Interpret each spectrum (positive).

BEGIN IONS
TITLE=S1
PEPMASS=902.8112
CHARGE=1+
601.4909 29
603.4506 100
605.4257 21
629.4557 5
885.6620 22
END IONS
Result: Ion formula probably C57H108NO6+. Much of the strong signal is not assigned to this ion. Retention time: 1677 s.

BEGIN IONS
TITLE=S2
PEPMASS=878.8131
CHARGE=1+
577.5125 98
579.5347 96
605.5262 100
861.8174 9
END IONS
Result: The ion is C55H108NO6+. Much of the strong signal is not assigned to this ion. Retention time: 1705 s.

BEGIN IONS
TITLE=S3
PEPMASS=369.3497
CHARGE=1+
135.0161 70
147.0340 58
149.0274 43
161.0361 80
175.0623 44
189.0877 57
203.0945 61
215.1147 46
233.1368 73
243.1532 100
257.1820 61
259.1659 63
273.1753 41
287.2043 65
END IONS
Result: The ion is C27H45+. A better scan would help confirm this. Much of the strong signal is not assigned to this ion. Retention time: 1685 s.

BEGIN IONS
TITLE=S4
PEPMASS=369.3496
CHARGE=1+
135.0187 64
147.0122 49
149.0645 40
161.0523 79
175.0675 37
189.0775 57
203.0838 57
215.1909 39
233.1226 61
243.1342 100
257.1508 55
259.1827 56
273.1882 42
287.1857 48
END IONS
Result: The ion is C27H45+. A better scan would help confirm this. Much of the strong signal is not assigned to this ion. Retention time: 1703 s.

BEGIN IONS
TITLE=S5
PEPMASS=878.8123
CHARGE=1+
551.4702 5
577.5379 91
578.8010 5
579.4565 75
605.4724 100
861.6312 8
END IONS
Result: Ion formula probably C55H108NO6+. Much of the strong signal is not assigned to this ion. Retention time: 1696 s.

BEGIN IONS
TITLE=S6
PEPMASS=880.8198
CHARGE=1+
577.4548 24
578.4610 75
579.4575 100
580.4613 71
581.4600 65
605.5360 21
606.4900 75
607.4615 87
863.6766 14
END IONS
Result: Ion formula probably C55H108NO6+. The selected precursor is its M+2 isotope peak. Retention time: 1698 s.

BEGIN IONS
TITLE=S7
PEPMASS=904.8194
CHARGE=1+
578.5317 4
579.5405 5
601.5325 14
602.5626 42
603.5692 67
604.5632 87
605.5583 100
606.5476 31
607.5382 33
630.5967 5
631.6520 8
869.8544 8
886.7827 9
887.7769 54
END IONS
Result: Ion formula probably C57H108NO6+. The selected precursor is its M+2 isotope peak. Retention time: 1681 s.

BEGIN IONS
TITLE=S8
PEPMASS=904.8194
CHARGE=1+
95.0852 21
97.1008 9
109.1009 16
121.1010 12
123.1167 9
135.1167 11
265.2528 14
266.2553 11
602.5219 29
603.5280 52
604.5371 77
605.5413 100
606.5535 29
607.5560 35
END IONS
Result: The ion is C57H108NO6+. The selected precursor is its M+2 isotope peak. Retention time: 1681 s.

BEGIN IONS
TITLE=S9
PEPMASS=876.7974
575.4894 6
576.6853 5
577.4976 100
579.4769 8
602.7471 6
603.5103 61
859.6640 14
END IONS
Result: Ion formula probably C55H106NO6+. Much of the strong signal is not assigned to this ion. Retention time: 1706 s.

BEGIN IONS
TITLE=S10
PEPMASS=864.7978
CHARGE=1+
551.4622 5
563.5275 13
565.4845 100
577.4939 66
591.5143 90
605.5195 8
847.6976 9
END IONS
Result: Ion formula probably C54H106NO6+. Retention time: 1683 s.

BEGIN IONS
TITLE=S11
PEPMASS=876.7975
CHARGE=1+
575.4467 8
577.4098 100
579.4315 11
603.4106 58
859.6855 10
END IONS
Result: Ion formula probably C55H106NO6+. Much of the strong signal is not assigned to this ion. Retention time: 1689 s.

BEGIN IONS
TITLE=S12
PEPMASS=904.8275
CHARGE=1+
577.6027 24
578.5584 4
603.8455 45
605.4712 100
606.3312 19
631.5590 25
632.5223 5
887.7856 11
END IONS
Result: Ion formula probably C57H110NO6+. Much of the strong signal is not assigned to this ion. Retention time: 1695 s.

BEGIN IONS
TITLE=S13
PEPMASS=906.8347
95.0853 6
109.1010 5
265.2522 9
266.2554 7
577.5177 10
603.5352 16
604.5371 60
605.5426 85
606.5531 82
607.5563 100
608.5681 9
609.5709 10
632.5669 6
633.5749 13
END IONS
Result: Ion formula probably C57H110NO6+. The selected precursor is its M+2 isotope peak. Retention time: 1705 s.

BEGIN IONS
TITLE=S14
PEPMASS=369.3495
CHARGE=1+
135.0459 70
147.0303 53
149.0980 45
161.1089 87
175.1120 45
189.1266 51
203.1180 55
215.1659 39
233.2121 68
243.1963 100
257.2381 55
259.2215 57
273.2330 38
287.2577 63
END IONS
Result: Ion formula probably C27H45+. A better scan would help confirm this. Much of the strong signal is not assigned to this ion. Retention time: 1694 s.

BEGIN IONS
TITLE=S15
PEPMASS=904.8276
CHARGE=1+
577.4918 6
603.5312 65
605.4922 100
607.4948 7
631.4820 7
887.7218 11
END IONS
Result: Ion formula probably C57H110NO6+. Much of the strong signal is not assigned to this ion. Retention time: 1703 s.

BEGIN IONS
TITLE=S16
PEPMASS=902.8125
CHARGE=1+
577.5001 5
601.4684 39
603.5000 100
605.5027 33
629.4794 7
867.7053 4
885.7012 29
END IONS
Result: Ion formula probably C57H108NO6+. A better scan would help confirm this. Retention time: 1686 s.

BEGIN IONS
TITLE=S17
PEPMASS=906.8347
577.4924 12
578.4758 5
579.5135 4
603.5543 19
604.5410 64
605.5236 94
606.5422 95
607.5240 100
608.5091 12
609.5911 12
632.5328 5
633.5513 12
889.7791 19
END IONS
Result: Ion formula probably C57H110NO6+. The selected precursor is its M+2 isotope peak. Retention time: 1705 s.

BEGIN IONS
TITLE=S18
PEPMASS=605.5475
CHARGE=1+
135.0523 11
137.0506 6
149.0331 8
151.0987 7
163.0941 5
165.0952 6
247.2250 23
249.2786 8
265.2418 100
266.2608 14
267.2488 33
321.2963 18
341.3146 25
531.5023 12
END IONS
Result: Ion formula probably C39H73O4+. Retention time: 1701 s.

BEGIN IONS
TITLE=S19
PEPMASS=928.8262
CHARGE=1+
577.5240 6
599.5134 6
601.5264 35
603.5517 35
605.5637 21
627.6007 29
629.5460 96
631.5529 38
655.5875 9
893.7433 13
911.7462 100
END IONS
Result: The ion is C59H110NO6+. Likely class: Glycerolipids. Retention time: 1679 s.
Annotated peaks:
- 655.5875 C40H79O6+
- 631.5529 C40H73NO4+•
- 629.5460 C41H73O4+
- 603.5517 C36H75O6+

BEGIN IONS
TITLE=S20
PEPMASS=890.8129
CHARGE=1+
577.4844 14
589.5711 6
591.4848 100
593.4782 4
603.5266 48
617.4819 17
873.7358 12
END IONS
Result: Ion formula probably C56H108NO6+. Retention time: 1683 s.
Annotated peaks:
- 593.4782 C36H65O6+
- 591.4848 C36H65NO5+•
- 577.4844 C36H65O5+

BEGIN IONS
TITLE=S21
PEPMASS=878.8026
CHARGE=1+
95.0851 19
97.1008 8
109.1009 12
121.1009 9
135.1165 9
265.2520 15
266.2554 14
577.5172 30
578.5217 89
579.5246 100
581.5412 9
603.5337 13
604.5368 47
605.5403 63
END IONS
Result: Ion formula probably C55H106NO6+. The selected precursor is its M+2 isotope peak. Retention time: 1677 s.

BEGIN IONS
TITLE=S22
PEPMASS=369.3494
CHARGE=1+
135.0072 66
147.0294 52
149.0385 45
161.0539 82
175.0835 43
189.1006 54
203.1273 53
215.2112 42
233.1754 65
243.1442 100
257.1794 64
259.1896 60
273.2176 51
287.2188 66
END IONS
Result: The ion is C27H45+. A better scan would help confirm this. Much of the strong signal is not assigned to this ion. Retention time: 1678 s.

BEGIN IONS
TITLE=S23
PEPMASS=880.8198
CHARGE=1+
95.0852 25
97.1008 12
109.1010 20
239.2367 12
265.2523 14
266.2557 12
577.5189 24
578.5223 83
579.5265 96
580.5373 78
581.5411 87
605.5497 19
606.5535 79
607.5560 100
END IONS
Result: The ion is C55H108NO6+. The selected precursor is its M+2 isotope peak. Retention time: 1698 s.

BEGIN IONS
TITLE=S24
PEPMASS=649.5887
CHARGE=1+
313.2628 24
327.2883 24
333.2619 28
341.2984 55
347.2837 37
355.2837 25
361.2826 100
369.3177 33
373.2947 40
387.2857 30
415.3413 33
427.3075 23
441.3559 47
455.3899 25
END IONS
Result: Ion formula probably C45H77O2+. A better scan would help confirm this. Much of the strong signal is not assigned to this ion. Retention time: 1693 s.

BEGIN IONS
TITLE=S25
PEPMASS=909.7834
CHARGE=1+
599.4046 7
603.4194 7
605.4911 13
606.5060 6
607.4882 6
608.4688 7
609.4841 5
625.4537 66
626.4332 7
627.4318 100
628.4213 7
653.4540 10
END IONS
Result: The ion is C57H106NaO6+. A better scan would help confirm this. Retention time: 1699 s.

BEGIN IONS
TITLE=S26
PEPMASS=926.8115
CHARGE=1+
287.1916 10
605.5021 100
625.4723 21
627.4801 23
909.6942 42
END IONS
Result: Ion formula probably C59H108NO6+. Retention time: 1673 s.
Annotated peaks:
- 605.5021 C37H67NO5+•

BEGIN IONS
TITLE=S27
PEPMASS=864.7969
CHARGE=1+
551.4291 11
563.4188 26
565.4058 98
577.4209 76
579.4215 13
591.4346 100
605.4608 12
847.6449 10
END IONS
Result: Ion formula probably C54H106NO6+. Much of the strong signal is not assigned to this ion. Retention time: 1692 s.

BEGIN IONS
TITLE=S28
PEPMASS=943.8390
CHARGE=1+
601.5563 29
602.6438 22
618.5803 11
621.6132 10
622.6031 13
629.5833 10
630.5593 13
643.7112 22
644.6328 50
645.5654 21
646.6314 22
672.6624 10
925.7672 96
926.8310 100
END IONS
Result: Ion formula probably C59H111N2O6+. Another ion of the same compound would help confirm this. Retention time: 1684 s.

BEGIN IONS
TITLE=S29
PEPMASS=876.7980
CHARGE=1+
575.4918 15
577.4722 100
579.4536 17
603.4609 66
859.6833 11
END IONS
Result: Ion formula probably C55H106NO6+. Retention time: 1681 s.
Annotated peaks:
- 577.4722 C35H63NO5+•
- 575.4918 C36H65NO4+•

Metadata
Acquired on: LTQ Velos ETD
Study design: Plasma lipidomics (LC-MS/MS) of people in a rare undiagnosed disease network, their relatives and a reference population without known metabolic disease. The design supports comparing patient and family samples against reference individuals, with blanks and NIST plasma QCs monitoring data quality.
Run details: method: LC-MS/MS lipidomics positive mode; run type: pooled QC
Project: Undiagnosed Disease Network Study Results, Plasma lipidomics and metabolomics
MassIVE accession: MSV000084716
